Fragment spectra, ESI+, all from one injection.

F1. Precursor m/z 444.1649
171.0910: 59.3 (C11H11N2+)
172.0949: 4.7
199.0860: 100.0 (C12H11N2O+)
200.0895: 9.0
228.0759: 29.4 (C12H10N3O2+)
229.0787: 2.8
240.0761: 5.9 (C13H10N3O2+)
[M+H]+ of C24H21N5O4; best candidate, uncertain: BRD-K35234321-001-01-9, CC1C(=O)N2c3ccccc3C3(O)CC4C(=O)NC(C)(c5nc6ccccc6c(=O)n54)N1C23. Class: Diazanaphthalenes. Retention 510 s.
Structure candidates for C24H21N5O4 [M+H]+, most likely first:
- BRD-K35234321-001-01-9, CC1C(=O)N2c3ccccc3C3(O)CC4C(=O)NC(C)(c5nc6ccccc6c(=O)n54)N1C23 0.56
- CC1NC2N(C1=O)c1ccccc1C21CC2c3nc4ccccc4c(=O)n3C(O1)C(=O)N2C 0.04
- Fumiquinazoline, CC1NC2N(C1=O)c1ccccc1C21CC2C(=O)NC(C)(O1)c1nc3ccccc3c(=O)n12 0.03
- not listed 0.37

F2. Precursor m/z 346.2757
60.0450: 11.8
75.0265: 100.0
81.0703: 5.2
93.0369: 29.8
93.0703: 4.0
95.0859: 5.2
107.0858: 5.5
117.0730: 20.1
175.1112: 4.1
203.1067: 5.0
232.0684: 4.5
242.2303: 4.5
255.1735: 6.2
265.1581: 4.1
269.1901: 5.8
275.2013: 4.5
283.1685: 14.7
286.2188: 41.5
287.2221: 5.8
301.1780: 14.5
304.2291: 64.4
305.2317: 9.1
Neutral losses: C3H6 to 304.2291. By mass alone: 107.0858 C8H11+, 95.0859 C7H11+, 81.0703 C6H9+, 60.0450 C2H6NO+. Candidate ion formulas, none certain: C19H40NO2S+, score 0.12. Retention 511 s.

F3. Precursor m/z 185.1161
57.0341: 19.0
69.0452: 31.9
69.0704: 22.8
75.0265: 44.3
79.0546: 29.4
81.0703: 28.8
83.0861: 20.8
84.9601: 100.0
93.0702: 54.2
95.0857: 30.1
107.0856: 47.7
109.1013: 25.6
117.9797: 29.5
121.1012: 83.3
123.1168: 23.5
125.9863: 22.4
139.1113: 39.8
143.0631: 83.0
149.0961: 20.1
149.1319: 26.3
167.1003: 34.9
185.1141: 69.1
Neutral losses: 2 H2O to 149.0961, CH2O2 to 139.1113, CH2O2 + H2O to 121.1012. By mass alone: 123.1168 C9H15+, 121.1012 C9H13+, 109.1013 C8H13+, 107.0856 C8H11+, 95.0857 C7H11+, 93.0702 C7H9+, 83.0861 C6H11+, 81.0703 C6H9+, 79.0546 C6H7+, 69.0704 C5H9+, 57.0341 C3H5O+. Retention 511 s.

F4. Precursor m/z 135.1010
59.0497: 4.3 (C3H7O+)
73.0653: 100.0 (C4H9O+)
89.0600: 22.1 (C4H9O2+)
107.0494: 4.0
107.0857: 3.5
Likely 2-(2-Ethoxyethoxy)ethanol, CCOCCOCCO (C6H14O3, [M+H]+). Class: Organooxygen compounds. Retention 513 s.
Structure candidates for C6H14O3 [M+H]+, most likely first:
- 2-(2-Ethoxyethoxy)ethanol, CCOCCOCCO 0.80
- not listed 0.20

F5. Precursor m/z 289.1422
95.0857: 2.0
109.1011: 2.2
119.0853: 4.9 (C9H11+)
131.0851: 4.8 (C10H11+)
157.1005: 2.8
161.0591: 100.0 (C10H9O2+)
162.0625: 6.4
171.1160: 3.2
173.0592: 11.1 (C11H9O2+)
183.1167: 2.0
187.0749: 8.7 (C12H11O2+)
197.1316: 3.0
209.1529: 2.6
225.1269: 3.5
243.1370: 12.0 (C16H19O2+)
243.1734: 3.3
253.1942: 2.0
289.1426: 20.7 (precursor)
[M+H]+ of C17H20O4; best candidate, uncertain: CC1(C(=O)O)CCCC2(C)c3ccc(O)cc3C(=O)CC12. Class: Prenol lipids. Retention 513 s.
Structure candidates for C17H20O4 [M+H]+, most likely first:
- CC1(C(=O)O)CCCC2(C)c3ccc(O)cc3C(=O)CC12 0.64
- CC1(C(=O)O)CCCC2(C)c3cc(O)ccc3C(=O)CC12 (in silico) 0.03
- not listed 0.33

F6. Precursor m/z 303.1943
59.0498: 28.1 (C3H7O+)
69.0704: 70.5 (C5H9+)
75.0268: 20.9
81.0704: 21.5 (C6H9+)
85.0652: 21.3 (C5H9O+)
95.0857: 27.4 (C7H11+)
109.1015: 25.6 (C8H13+)
111.1169: 74.9 (C8H15+)
131.0851: 35.2 (C10H11+)
133.1011: 34.0 (C10H13+)
171.0797: 96.4 (C12H11O+)
199.1111: 58.0 (C14H15O+)
225.1264: 38.6 (C16H17O+)
227.1422: 100.0 (C16H19O+)
229.1224: 23.9 (C15H17O2+)
239.1433: 21.3 (C17H19O+)
257.1534: 20.7 (C17H21O2+)
257.1891: 28.3 (C18H25O+)
267.1741: 45.0 (C19H23O+)
285.1829: 69.5
286.2183: 97.9
303.1952: 65.7 (precursor)
Ion C19H27O3+, likely [M+H]+ of C19H26O3; structure open. Retention 515 s.

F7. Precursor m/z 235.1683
95.0857: 12.5 (C7H11+)
101.0600: 46.6 (C5H9O2+)
103.0757: 14.4 (C5H11O2+)
105.0703: 15.3 (C8H9+)
107.0856: 13.6 (C8H11+)
109.1012: 25.2 (C8H13+)
117.0550: 26.8
119.0856: 24.6 (C9H11+)
121.1012: 13.2 (C9H13+)
135.0806: 42.1 (C9H11O+)
147.0803: 32.6 (C10H11O+)
147.1169: 12.5 (C11H15+)
159.0649: 72.9
161.0959: 53.0 (C11H13O+)
175.0758: 12.8
175.1114: 32.9 (C12H15O+)
179.1070: 14.0 (C11H15O2+)
189.1278: 32.8 (C13H17O+)
189.1628: 26.3 (C14H21+)
217.1069: 26.1
217.1582: 46.3 (C15H21O+)
235.1689: 100.0 (precursor)
Ion C15H23O2+, likely [M+H]+ of C15H22O2; structure open. Retention 515 s.

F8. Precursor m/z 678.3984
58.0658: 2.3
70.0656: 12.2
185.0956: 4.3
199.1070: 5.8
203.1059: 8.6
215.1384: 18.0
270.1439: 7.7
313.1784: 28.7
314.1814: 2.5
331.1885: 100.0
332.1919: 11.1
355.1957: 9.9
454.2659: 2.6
Tentative composition C40H56NO8+. Another ion of the same compound would help confirm this. Retention 515 s.

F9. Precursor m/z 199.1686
55.0548: 6.8 (C4H7+)
55.9350: 4.4
69.0704: 100.0 (C5H9+)
74.0969: 38.9
81.0702: 6.6 (C6H9+)
83.0859: 11.5 (C6H11+)
93.0700: 6.1 (C7H9+)
95.0856: 12.4 (C7H11+)
96.9612: 29.8
97.1014: 4.2 (C7H13+)
107.0856: 5.4 (C8H11+)
107.9507: 4.6
111.1168: 52.9 (C8H15+)
114.9716: 21.6
121.1012: 4.5 (C9H13+)
128.9506: 27.2
135.1168: 5.3 (C10H15+)
135.9450: 23.4
158.1537: 5.8
158.9610: 19.8
163.1478: 5.3 (C12H19+)
181.1220: 4.1
Ion C12H23O2+, likely [M+H]+ of C12H22O2; structure open. Retention 516 s.

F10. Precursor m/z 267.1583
55.0549: 19.5 (C4H7+)
59.0497: 17.7 (C3H7O+)
79.0546: 12.1 (C6H7+)
83.0497: 23.1 (C5H7O+)
85.0653: 13.8 (C5H9O+)
93.0702: 21.3 (C7H9+)
95.0858: 6.4 (C7H11+)
98.9845: 21.2
101.0598: 42.8 (C5H9O2+)
105.0697: 10.1 (C8H9+)
111.0803: 13.5 (C7H11O+)
121.1012: 33.9 (C9H13+)
151.0748: 12.1 (C9H11O2+)
194.0768: 20.4
203.0823: 100.0
203.1430: 16.0 (C14H19O+)
211.1116: 12.4
215.0904: 8.9
221.1528: 9.8 (C14H21O2+)
225.1267: 10.6
231.1375: 15.8 (C15H19O2+)
249.1484: 12.5 (C15H21O3+)
The ion is C15H23O4+. Retention 516 s.

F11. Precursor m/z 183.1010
69.0341: 21.0 (C4H5O+)
81.0702: 11.0 (C6H9+)
83.0494: 8.0 (C5H7O+)
95.0859: 13.0 (C7H11+)
98.9844: 34.6
99.0443: 2.8 (C5H7O2+)
105.0335: 21.0 (C7H5O+)
105.0698: 3.7 (C8H9+)
107.0859: 7.0 (C8H11+)
109.1011: 7.8 (C8H13+)
113.9638: 32.2
121.1010: 12.8 (C9H13+)
123.0799: 6.7 (C8H11O+)
123.1164: 8.0
127.0152: 10.5
137.0957: 10.3 (C9H13O+)
137.1318: 3.3
141.9585: 9.8
165.0909: 10.9 (C10H13O2+)
165.1269: 2.8
167.1070: 8.3
183.1013: 100.0 (precursor)
Ion C10H15O3+, likely [M+H]+ of C10H14O3; structure open. Retention 517 s.

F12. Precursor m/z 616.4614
57.0342: 2.2
59.0498: 100.0 (C3H7O+)
117.0909: 12.4 (C6H13O2+)
175.1336: 2.2
185.0955: 2.5
233.1532: 2.0
313.1785: 9.1 (C20H25O3+)
331.1875: 13.2
332.1933: 3.2
605.7139: 2.2
Likely PPG (10), CC(O)COC(C)COC(C)COC(C)COC(C)COC(C)COC(C)COC(C)COC(C)COC(C)CO (C30H62O11, [M+NH4]+). Class: Organooxygen compounds. Retention 517 s.
Structure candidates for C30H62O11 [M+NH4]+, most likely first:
- PPG (10), CC(O)COC(C)COC(C)COC(C)COC(C)COC(C)COC(C)COC(C)COC(C)COC(C)CO 0.79
- CC(O)COC(C)COC(C)COC(C)COC(C)COCC(C)OCC(C)OCC(C)OCC(C)OCC(C)O 0.06
- not listed 0.15

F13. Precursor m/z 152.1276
59.0498: 19.5 (C3H7O+)
73.0653: 100.0 (C4H9O+)
89.0600: 46.7 (C4H9O2+)
93.0702: 6.8
95.0491: 2.3
97.0097: 2.2
107.0856: 7.9
109.0647: 2.9
109.1013: 2.1
111.0442: 2.5
117.0909: 16.5 (C6H13O2+)
125.0593: 2.9
135.0438: 2.0
135.1010: 32.7 (C6H15O3+)
[M+NH4]+ of C6H14O3; a weak lead is 2-(2-Ethoxyethoxy)ethanol, CCOCCOCCO or something close to it. Class: Organooxygen compounds. Retention 517 s.
Structure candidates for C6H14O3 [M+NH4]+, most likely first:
- 2-(2-Ethoxyethoxy)ethanol, CCOCCOCCO 0.50
- not listed 0.50

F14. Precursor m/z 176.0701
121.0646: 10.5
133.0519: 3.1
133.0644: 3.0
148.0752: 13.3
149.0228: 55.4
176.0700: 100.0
The ion is C10H10NO2+. Retention 518 s.

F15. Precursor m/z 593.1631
58.0657: 9.3
185.0954: 35.7 (C13H13O+)
199.1077: 19.7
227.1262: 20.5
282.1809: 25.6
290.0780: 36.0 (C15H14O6+•)
313.1792: 43.7
331.1884: 12.1
355.1972: 11.5
449.1233: 11.1 (C25H21O8+)
451.1003: 49.3 (C24H19O9+)
459.1098: 8.1
473.1252: 26.2
477.0729: 44.9
491.1322: 22.4 (C27H23O9+)
493.1121: 60.8 (C26H21O10+)
501.1157: 8.8 (C28H21O9+)
515.1325: 11.9 (C29H23O9+)
517.1109: 57.1 (C28H21O10+)
518.1191: 11.5 (C28H22O10+•)
533.1452: 41.1 (C29H25O10+)
535.1223: 100.0 (C28H23O11+)
[M+H]+ of C31H28O12; a weak lead is aurasperone C, COc1cc(OC)c2c(O)c3c(c(-c4c(O)cc5cc6c(c(O)c5c4OC)C(=O)CC(C)(O)O6)c2c1)OC(C)(O)CC3=O or something close to it. Class: Naphthopyrans. Retention 518 s.
Structure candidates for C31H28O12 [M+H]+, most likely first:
- aurasperone C, COc1cc(OC)c2c(O)c3c(c(-c4c(O)cc5cc6c(c(O)c5c4OC)C(=O)CC(C)(O)O6)c2c1)OC(C)(O)CC3=O 0.43
- not listed 0.57

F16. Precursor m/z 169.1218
67.0547: 2.4
81.0703: 11.0 (C6H9+)
93.0701: 6.1 (C7H9+)
95.0857: 5.1 (C7H11+)
107.0856: 8.0 (C8H11+)
109.0648: 4.7 (C7H9O+)
109.1011: 6.3 (C8H13+)
123.0801: 2.7
123.1167: 100.0 (C9H15+)
124.1199: 5.3
128.9505: 6.4
133.1009: 7.4 (C10H13+)
141.1016: 7.3
151.1113: 4.8 (C10H15O+)
169.1217: 27.1 (precursor)
Ion C10H17O2+, likely [M+H]+ of C10H16O2; structure open. Retention 519 s.
Structure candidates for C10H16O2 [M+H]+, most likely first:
- Chrysanthemic acid, CC(C)=CC1C(C(=O)O)C1(C)C 0.09
- CC1COC(=O)C2C(C)CCC12 0.07
- not listed 0.84

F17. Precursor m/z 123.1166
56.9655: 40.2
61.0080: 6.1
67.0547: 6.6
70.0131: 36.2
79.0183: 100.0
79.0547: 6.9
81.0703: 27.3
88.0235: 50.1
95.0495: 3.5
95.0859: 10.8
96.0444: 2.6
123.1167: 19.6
Tentative composition C9H15+. Much of the strong signal is not assigned to this ion. Retention 520 s.

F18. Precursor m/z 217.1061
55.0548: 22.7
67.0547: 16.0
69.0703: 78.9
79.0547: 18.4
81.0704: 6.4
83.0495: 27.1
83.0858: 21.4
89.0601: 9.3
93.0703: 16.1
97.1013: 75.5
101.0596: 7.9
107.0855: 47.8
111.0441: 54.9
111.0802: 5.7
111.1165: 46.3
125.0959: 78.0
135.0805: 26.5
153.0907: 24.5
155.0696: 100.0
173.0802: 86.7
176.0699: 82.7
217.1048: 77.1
Neutral losses: CH2O2 + H2O to 153.0907, C6H10O5 to 55.0548. By mass alone: 125.0959 C8H13O+, 111.1165 C8H15+, 111.0802 C7H11O+, 111.0441 C6H7O2+, 107.0855 C8H11+, 101.0596 C5H9O2+, 97.1013 C7H13+, 93.0703 C7H9+, 89.0601 C4H9O2+, 83.0858 C6H11+, 83.0495 C5H7O+, 81.0704 C6H9+, 79.0547 C6H7+, 69.0703 C5H9+, 67.0547 C5H7+, 55.0548 C4H7+. Retention 520 s.

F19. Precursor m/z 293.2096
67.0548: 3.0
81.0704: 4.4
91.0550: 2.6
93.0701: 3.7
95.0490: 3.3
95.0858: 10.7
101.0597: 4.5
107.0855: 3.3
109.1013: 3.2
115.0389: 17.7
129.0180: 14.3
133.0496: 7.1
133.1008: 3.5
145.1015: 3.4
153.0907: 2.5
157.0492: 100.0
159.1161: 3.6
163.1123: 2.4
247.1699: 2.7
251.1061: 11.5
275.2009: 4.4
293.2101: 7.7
Tentative composition C18H29O3+. This scan alone may not settle the call. Much of the strong signal is not assigned to this ion. Retention 520 s.

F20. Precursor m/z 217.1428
55.0549: 17.4 (C4H7+)
67.0548: 9.2 (C5H7+)
69.0704: 31.9 (C5H9+)
79.0546: 14.9 (C6H7+)
81.0703: 8.5 (C6H9+)
83.0496: 6.2 (C5H7O+)
83.0861: 19.2 (C6H11+)
93.0703: 11.7 (C7H9+)
97.1014: 76.6 (C7H13+)
107.0856: 41.0 (C8H11+)
111.0441: 21.4 (C6H7O2+)
111.1169: 17.1 (C8H15+)
125.0960: 100.0 (C8H13O+)
135.0801: 22.2 (C9H11O+)
153.0908: 17.3 (C9H13O2+)
155.0699: 37.2 (C8H11O3+)
171.1017: 7.8 (C9H15O3+)
171.1372: 10.6 (C10H19O2+)
173.0805: 35.4 (C8H13O4+)
176.0699: 18.7
199.1328: 8.9 (C11H19O3+)
217.1431: 12.4 (precursor)
[M+H]+ of C11H20O4; a weak lead is 10-Methoxy-10-oxodecanoic acid, COC(=O)CCCCCCCCC(=O)O or something close to it. Retention 521 s.

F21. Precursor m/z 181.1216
55.0548: 11.4 (C4H7+)
57.0705: 11.5 (C4H9+)
79.0545: 6.2 (C6H7+)
81.0702: 2.7 (C6H9+)
83.0857: 6.7 (C6H11+)
89.0600: 47.5
90.0632: 2.9
93.0702: 3.3 (C7H9+)
95.0856: 4.0 (C7H11+)
98.9614: 7.1
105.0336: 7.7
107.0703: 24.9
107.0857: 9.4 (C8H11+)
116.9719: 7.3
121.1011: 11.5 (C9H13+)
123.0804: 7.7 (C8H11O+)
135.1166: 18.2 (C10H15+)
139.9875: 7.3
145.1008: 3.2 (C11H13+)
163.1118: 13.7 (C11H15O+)
163.1331: 14.0
181.1219: 100.0 (precursor)
Ion C11H17O2+, likely [M+H]+ of C11H16O2; structure open. Retention 521 s.
Structure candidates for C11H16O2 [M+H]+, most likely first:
- Dihydroactinidiolide, CC1(C)CCCC2(C)OC(=O)C=C12 0.06
- CC1=C(C)C2(C)CC(=O)OC2(C)C1 0.05
- not listed 0.89

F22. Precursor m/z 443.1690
81.0704: 23.7 (C6H9+)
85.0288: 49.7 (C4H5O2+)
95.0859: 9.1 (C7H11+)
114.0916: 20.9
171.0909: 53.5
191.0697: 8.4 (C11H11O3+)
199.0863: 100.0
221.1321: 8.6 (C17H17+)
223.1474: 17.5 (C17H19+)
228.0777: 24.0 (C14H12O3+•)
239.1427: 10.2 (C17H19O+)
249.1280: 9.1 (C18H17O+)
251.1427: 23.3 (C18H19O+)
263.1425: 9.5 (C19H19O+)
267.1378: 7.9 (C18H19O2+)
275.1429: 9.2 (C20H19O+)
277.1210: 8.4 (C19H17O2+)
279.1368: 19.7 (C19H19O2+)
321.1452: 10.8
339.1588: 9.1 (C21H23O4+)
367.1524: 32.2 (C22H23O5+)
425.1974: 7.8
The ion is C24H27O8+. This scan alone may not settle the call. Retention 522 s.

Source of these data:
Organisms in the study include: Bacteria, Fungi
Mass spectrometer: Q Exactive Plus
Setting: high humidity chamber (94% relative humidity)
Material: building material coupon swab
Data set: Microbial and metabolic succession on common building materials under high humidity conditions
